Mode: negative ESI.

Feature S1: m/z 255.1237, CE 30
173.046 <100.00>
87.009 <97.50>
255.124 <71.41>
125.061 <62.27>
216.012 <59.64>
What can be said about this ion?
Ion formula probably C13H19O5-. (p = 0.72) The spectrum may be mixed. Elutes at 1085 s.
Peak formulas, by exact mass: 87.009 C3H3O3- | 125.061 C7H9O2- | 173.046 C7H9O5- | 255.124 C13H19O5- precursor

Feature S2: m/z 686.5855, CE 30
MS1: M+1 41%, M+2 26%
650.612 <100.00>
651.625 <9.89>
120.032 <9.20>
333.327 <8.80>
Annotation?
Likely inorganic or metal-containing ion. (p = 0.65). Elutes at 1085 s.

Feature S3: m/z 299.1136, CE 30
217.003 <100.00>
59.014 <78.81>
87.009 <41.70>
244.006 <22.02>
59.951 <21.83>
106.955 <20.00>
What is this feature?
Ion formula probably C14H19O7-. This scan alone may not settle the call. The spectrum may be mixed. Elutes at 1085 s.

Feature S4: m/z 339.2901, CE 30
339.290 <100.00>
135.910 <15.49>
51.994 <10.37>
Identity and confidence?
Ion formula probably C21H39O3-. This scan alone may not settle the call. The spectrum may be mixed. Elutes at 1085 s.

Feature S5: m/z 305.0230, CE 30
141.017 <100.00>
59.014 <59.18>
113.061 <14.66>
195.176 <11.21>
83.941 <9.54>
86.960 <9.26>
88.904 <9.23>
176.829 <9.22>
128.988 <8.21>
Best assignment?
Reads as salt cluster ion (C8H12O8Na3-). (p = 0.97) The spectrum may be mixed. Elutes at 1085 s.

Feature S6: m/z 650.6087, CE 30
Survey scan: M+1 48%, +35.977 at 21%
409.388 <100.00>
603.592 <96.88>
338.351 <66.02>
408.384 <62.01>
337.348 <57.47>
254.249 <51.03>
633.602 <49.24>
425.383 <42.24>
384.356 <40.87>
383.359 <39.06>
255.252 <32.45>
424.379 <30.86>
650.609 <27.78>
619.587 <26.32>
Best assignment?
Ion formula C41H80NO4-; adduct and structure open. Elutes at 1086 s.

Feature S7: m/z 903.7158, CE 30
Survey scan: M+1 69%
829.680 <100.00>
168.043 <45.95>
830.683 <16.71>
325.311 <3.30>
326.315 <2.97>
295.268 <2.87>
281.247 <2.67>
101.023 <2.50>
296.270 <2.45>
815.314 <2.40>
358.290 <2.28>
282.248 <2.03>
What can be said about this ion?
A weak lead: SM 43:1;O3, C48H97N2O7P, [M+CH3COO]-. (p = 0.67). Elutes at 1086 s.
Peak formulas, by exact mass: 168.043 C4H11NO4P- | 829.680 C47H94N2O7P-

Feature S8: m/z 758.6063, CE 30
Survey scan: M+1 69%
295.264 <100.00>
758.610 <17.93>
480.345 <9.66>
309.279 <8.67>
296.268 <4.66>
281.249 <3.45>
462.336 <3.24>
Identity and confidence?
Likely the lipid PE O-38:1 (C43H86NO7P, [M-H]-). (p = 0.73). Elutes at 1086 s.
Peak formulas, by exact mass: 295.264 C19H35O2- | 309.279 C20H37O2- | 480.345 C24H51NO6P- | 758.610 C43H85NO7P- precursor

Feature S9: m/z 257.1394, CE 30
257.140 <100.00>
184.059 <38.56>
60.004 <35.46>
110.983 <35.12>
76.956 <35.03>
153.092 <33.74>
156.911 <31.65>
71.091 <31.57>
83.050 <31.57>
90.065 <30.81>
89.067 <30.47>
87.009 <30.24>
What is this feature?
Ion formula C13H21O5-; adduct and structure open. This scan alone may not settle the call. The spectrum may be mixed. Elutes at 1086 s.

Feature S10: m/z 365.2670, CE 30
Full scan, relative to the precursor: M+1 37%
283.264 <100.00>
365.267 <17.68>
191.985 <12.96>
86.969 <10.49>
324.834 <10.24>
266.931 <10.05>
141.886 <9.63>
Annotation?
Ion formula probably C20H38NaO4-. Another ion of the same compound would help confirm this. (p = 0.61). Elutes at 1086 s.
Peak formulas, by exact mass: 283.264 C18H35O2- | 365.267 C20H38NaO4- precursor

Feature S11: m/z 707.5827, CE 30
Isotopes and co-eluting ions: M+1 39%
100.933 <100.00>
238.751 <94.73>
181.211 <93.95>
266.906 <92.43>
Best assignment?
Ion formula probably C43H79O7-. This scan alone may not settle the call. Much of the strong signal is not assigned to this ion. Elutes at 1086 s.

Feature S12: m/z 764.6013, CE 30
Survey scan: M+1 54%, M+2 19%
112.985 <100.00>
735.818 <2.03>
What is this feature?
Likely the lipid Cer 41:1;O3 (C41H81NO4, [M+CF3COO]-). Another ion of the same compound would help confirm this. (p = 0.89). Elutes at 1086 s.
Peak formulas, by exact mass: 112.985 C2F3O2-

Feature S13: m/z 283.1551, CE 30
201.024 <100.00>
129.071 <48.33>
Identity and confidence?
Ion formula probably C15H23O5-. This scan alone may not settle the call. The spectrum may be mixed. Elutes at 1086 s.

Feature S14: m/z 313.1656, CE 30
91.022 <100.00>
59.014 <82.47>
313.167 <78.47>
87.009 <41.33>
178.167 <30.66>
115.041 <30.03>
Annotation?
Ion formula probably C16H25O6-. (p = 0.54) The spectrum may be mixed. Elutes at 1087 s.
Peak formulas, by exact mass: 59.014 C2H3O2- | 87.009 C3H3O3- | 115.041 C5H7O3- | 313.167 C16H25O6- precursor

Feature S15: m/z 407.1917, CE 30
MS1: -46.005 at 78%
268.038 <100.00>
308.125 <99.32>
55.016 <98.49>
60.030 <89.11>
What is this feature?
Ion formula probably C18H31O10-. This scan alone may not settle the call. Much of the strong signal is not assigned to this ion. Elutes at 1087 s.

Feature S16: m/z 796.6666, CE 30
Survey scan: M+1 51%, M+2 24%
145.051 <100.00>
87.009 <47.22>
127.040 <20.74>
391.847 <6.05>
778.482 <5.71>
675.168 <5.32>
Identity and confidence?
Ion formula probably C47H90NO8-. Another ion of the same compound would help confirm this. (p = 0.54). Elutes at 1087 s.
Peak formulas, by exact mass: 87.009 C3H3O3- | 127.040 C6H7O3- | 145.051 C6H9O4-

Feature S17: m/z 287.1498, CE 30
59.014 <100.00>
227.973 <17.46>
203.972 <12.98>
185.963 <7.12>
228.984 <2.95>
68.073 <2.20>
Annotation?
Ion formula probably C14H23O6-. (p = 0.57) The spectrum may be mixed. Elutes at 1087 s.
Peak formulas, by exact mass: 59.014 C2H3O2-

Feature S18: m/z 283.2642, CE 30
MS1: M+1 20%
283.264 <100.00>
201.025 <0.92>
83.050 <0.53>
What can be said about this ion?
Ion formula probably C18H35O2-. This scan alone may not settle the call. Elutes at 1087 s.

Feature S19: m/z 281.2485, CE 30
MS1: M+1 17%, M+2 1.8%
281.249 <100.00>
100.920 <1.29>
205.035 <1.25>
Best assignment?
Ion formula probably C18H33O2-. This scan alone may not settle the call. Elutes at 1087 s.

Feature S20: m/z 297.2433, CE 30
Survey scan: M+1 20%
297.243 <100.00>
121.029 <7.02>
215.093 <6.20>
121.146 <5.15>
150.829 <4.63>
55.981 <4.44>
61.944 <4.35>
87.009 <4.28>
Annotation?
Ion formula probably C18H33O3-. Elutes at 1088 s.

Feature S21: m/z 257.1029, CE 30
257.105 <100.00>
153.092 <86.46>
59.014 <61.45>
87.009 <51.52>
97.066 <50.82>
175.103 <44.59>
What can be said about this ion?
Likely formula C12H18O6 ([M-H]-, ion C12H17O6-). (p = 0.71) The spectrum may be mixed. Elutes at 1088 s.
Peak formulas, by exact mass: 59.014 C2H3O2- | 87.009 C3H3O3- | 97.066 C6H9O- | 153.092 C9H13O2- | 257.105 C12H17O6- precursor

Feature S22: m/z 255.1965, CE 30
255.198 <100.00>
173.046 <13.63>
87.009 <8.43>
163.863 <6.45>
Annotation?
Ion formula probably C15H27O3-. This scan alone may not settle the call. The spectrum may be mixed. Elutes at 1088 s.

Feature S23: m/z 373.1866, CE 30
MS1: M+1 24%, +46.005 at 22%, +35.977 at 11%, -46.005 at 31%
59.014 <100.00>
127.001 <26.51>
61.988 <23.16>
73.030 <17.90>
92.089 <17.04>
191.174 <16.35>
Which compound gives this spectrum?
Ion formula probably C18H29O8-. This scan alone may not settle the call. (p = 0.88). Elutes at 1088 s.
Peak formulas, by exact mass: 59.014 C2H3O2- | 73.030 C3H5O2-

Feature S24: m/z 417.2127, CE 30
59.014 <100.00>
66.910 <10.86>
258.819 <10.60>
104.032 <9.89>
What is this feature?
Ion formula C20H33O9-; adduct and structure open. This scan alone may not settle the call. (p = 0.95) The spectrum may be mixed. Elutes at 1088 s.
Peak formulas, by exact mass: 59.014 C2H3O2-

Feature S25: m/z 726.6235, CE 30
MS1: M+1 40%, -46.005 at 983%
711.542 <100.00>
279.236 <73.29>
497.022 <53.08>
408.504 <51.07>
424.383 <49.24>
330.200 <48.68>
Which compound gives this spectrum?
Ion formula probably C43H84NO7-. This scan alone may not settle the call. Much of the strong signal is not assigned to this ion. Elutes at 1088 s.

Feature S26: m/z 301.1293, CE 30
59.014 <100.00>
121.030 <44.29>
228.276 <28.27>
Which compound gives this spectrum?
Ion formula C14H21O7-; adduct and structure open. This scan alone may not settle the call. (p = 0.94) The spectrum may be mixed. Elutes at 1088 s.
Peak formulas, by exact mass: 59.014 C2H3O2- | 121.030 C7H5O2-

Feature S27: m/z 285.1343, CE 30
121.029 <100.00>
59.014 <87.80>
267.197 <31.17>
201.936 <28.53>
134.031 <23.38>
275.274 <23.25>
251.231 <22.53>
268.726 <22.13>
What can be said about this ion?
Ion formula C14H21O6-; adduct and structure open. This scan alone may not settle the call. (p = 0.96) The spectrum may be mixed. Elutes at 1088 s.
Peak formulas, by exact mass: 59.014 C2H3O2- | 121.029 C7H5O2-

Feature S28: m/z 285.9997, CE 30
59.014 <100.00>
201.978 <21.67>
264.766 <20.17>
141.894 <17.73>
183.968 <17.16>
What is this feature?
Likely inorganic or metal-containing ion. (p = 0.65) The spectrum may be mixed. Elutes at 1088 s.

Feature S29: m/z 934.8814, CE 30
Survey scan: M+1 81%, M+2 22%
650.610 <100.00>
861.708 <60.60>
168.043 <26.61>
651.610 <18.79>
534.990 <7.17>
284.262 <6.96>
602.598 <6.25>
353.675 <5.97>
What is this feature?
Ion formula probably C59H116NO6-. This scan alone may not settle the call. (p = 0.80). Elutes at 1088 s.
Peak formulas, by exact mass: 168.043 C8H8O4-• | 650.610 C41H80NO4-

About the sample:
MS platform: Thermo Orbitrap ID-X Tribrid
Run type: pooled QC
Method: negative mode lipidomics, C18
Sample: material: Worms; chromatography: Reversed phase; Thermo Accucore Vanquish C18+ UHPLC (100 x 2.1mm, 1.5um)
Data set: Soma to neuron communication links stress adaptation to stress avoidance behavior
